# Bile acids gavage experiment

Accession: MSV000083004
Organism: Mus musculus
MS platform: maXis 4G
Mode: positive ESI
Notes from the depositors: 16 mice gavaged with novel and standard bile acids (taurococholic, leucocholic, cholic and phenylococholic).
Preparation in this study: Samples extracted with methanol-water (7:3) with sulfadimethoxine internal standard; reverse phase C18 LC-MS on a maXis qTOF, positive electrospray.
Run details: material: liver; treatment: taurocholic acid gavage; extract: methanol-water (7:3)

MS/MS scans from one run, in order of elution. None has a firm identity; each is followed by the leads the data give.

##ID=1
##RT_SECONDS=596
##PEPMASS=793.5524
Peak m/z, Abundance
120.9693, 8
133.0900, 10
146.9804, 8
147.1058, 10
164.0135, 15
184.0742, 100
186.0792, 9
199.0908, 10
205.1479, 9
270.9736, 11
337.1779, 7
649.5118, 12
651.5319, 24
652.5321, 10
Ion formula probably C45H79NO8P+. Class: Glycerophospholipids. The selected precursor is its M+1 isotope peak. Confidence 0.82.

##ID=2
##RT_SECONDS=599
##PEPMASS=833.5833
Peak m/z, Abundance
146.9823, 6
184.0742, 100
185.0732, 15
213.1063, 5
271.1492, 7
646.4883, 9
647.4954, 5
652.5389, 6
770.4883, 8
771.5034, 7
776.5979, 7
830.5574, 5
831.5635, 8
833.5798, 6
A weak lead: PC 40:7, C48H82NO8P, [M+H]+. The selected precursor is its M+1 isotope peak. Confidence 0.69.

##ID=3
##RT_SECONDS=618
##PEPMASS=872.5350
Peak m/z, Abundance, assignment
86.1017, 11, 
146.9812, 15, C2H5NaO4P+
184.0732, 15, 
325.1180, 6, 
621.4822, 22, 
622.4882, 11, 
745.4769, 36, 
746.4775, 14, 
747.4790, 8, 
804.5468, 100, 
805.4898, 6, 
805.5546, 49, 
806.5562, 16, 
808.5944, 6, 
Ion formula probably C47H80NNaO10P+. Another ion of the same compound would help confirm this. Confidence 0.68.

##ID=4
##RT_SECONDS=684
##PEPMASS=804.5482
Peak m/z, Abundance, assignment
86.1021, 31, 
146.9867, 63, 
164.9915, 12, 
184.0747, 76, 
313.2661, 12, 
314.2766, 12, 
599.5073, 13, 
600.5141, 11, 
621.4866, 100, 
622.4813, 36, 
745.4776, 36, C43H70O8P+ (C3H9N lost)
746.4775, 27, C42H69NO8P+ (C4H10 lost)
747.4751, 13, 
804.5442, 38, 
C46H79NO8P+; most likely C46H78NO8P as [M+H]+. No structure assigned. Class: Glycerophospholipids. Confidence 0.76.

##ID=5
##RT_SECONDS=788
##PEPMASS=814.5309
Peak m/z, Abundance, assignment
120.9674, 6, 
164.0098, 20, 
184.0742, 100, 
185.0773, 6, 
267.2649, 4, 
487.2249, 5, C25H37NaO6P+
673.5134, 12, 
674.4999, 6, 
675.5161, 4, 
771.5106, 4, 
772.4976, 3, 
804.5360, 4, 
812.5238, 9, 
814.5395, 12, C45H78NNaO8P+ precursor
Ion formula C45H78NNaO8P+; adduct and structure open. Class: Glycerophospholipids. A better scan would help confirm this. Confidence 0.95.

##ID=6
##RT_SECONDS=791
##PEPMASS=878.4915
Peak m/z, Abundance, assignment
184.0742, 5, 
207.9989, 100, C3H8NNaO6P+
208.9975, 6, C7H7NaO4P+
283.0178, 11, 
621.4794, 5, 
626.5239, 6, 
693.4695, 8, 
694.4992, 7, 
808.5029, 6, 
809.6448, 6, 
810.4993, 7, 
811.5042, 5, 
812.5235, 5, 
876.4824, 6, 
Ion formula probably C48H74NNaO10P+. Class: Glycerophospholipids. Confidence 0.54.

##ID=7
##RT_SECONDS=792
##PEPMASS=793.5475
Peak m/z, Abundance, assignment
120.9681, 9, C2H2O4P+
146.9823, 18, 
164.0120, 10, C4H7NO4P+
184.0736, 100, C5H15NO4P+
339.2795, 8, 
605.5411, 18, 
606.5447, 11, C38H72NO4+
649.5071, 18, 
651.5276, 47, 
652.5310, 21, 
653.5468, 23, 
666.4769, 15, 
725.5494, 20, 
790.5178, 8, 
Ion formula probably C44H78N2O8P+. A better scan would help confirm this. Confidence 0.73.
